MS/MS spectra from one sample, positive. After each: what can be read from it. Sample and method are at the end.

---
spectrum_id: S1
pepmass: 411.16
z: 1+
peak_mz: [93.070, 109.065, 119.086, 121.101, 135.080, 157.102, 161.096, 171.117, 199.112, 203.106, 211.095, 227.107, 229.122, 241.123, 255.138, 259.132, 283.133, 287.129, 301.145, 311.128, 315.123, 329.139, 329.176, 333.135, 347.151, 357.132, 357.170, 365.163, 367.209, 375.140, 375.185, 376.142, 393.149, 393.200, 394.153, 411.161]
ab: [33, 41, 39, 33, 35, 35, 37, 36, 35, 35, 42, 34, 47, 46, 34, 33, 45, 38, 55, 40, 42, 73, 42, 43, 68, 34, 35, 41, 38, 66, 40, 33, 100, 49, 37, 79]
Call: Reads as metal adduct ion. (p = 0.59). It comes off at 5.4 min.

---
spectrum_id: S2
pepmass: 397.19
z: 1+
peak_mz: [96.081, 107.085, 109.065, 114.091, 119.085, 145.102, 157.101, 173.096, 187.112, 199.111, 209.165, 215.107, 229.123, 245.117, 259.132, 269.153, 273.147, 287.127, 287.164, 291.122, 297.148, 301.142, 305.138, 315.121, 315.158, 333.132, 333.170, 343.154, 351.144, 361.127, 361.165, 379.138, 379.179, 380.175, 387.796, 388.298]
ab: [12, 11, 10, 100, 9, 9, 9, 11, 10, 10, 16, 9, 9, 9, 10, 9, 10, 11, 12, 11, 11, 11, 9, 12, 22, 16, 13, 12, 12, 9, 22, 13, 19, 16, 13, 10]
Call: Reads as metal adduct ion. (p = 0.61). It comes off at 5.5 min.

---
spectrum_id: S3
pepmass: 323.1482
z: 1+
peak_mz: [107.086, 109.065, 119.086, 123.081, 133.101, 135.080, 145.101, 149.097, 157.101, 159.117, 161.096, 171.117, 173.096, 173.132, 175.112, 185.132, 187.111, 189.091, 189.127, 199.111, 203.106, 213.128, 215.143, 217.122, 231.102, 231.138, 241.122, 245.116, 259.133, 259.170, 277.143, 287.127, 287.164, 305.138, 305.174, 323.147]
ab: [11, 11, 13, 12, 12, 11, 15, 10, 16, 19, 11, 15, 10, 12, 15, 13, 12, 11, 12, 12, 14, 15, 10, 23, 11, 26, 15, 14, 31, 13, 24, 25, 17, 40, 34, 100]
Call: Low-mass fragments fit 173.132 C13H17+, 171.117 C13H15+, 159.117 C12H15+, 157.101 C12H13+, 149.097 C10H13O+, 145.101 C11H13+, 133.101 C10H13+, 123.081 C8H11O+, 119.086 C9H11+, 107.086 C8H11+. It comes off at 5.5 min.

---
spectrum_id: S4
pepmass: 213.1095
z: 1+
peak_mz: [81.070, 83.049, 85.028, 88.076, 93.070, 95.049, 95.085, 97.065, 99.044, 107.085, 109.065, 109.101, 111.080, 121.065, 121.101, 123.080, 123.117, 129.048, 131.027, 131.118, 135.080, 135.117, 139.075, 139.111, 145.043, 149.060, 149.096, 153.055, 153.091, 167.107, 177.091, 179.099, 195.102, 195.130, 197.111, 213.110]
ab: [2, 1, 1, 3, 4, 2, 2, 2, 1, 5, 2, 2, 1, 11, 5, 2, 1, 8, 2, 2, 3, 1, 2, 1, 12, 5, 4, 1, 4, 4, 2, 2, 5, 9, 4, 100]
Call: Low-mass fragments fit 153.055 C8H9O3+, 88.076 C4H10NO+. It comes off at 5.5 min.

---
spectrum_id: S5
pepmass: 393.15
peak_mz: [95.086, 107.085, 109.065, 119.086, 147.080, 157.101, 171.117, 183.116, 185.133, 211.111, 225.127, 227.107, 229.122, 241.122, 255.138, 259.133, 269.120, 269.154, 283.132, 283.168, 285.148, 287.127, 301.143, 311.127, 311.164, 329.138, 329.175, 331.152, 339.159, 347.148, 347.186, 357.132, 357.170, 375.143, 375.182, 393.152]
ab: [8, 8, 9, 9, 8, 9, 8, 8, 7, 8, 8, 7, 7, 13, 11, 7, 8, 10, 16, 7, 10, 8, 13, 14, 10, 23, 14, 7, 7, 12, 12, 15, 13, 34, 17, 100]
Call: Reads as calcium adduct ion (CaC15H31NO6S+). (p = 0.64). It comes off at 5.5 min.

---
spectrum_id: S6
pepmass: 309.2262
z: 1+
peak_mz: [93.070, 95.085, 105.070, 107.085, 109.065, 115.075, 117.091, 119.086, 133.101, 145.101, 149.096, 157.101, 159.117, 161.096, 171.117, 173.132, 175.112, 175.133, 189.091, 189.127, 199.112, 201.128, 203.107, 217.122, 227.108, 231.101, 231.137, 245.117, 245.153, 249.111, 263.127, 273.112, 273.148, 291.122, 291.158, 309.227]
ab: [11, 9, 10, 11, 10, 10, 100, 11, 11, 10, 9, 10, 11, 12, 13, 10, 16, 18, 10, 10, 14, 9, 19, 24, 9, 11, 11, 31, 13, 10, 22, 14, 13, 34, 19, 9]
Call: Low-mass fragments fit 149.096 C10H13O+, 133.101 C10H13+, 119.086 C9H11+, 107.085 C8H11+, 105.070 C8H9+, 95.085 C7H11+, 93.070 C7H9+. It comes off at 5.5 min.

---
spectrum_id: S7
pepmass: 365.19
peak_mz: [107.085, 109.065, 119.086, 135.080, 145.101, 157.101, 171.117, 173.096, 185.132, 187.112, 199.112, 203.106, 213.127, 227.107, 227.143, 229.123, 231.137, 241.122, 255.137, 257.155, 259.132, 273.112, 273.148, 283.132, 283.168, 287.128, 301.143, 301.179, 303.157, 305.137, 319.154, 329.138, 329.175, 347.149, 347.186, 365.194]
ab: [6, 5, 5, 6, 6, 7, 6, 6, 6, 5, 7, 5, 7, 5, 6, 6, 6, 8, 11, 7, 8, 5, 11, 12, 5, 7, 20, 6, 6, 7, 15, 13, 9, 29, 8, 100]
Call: Reads as calcium adduct ion (CaC15H35NO4S+). (p = 0.62). It comes off at 5.5 min.

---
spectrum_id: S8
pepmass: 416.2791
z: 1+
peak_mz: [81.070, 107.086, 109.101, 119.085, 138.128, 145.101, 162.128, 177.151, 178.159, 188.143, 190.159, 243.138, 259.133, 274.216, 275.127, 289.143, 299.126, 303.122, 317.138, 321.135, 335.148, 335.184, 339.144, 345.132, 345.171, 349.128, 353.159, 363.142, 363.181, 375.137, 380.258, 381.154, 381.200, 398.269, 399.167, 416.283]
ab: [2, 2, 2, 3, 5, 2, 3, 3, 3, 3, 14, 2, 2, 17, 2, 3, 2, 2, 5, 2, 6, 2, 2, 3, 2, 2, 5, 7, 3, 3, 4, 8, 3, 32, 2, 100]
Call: Low-mass fragments fit 162.128 C11H16N+, 145.101 C11H13+, 138.128 C9H16N+, 119.085 C9H11+, 109.101 C8H13+, 107.086 C8H11+, 81.070 C6H9+. It comes off at 5.5 min.

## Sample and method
Source given for the study: environmental samples
Mass spectrometer: Q Exactive
Extract: PPL solid phase extraction
Material: coral reef seawater dissolved organic matter
Setting: coral reef
Dataset: Coral Reef DOM - HRAMP
Accession: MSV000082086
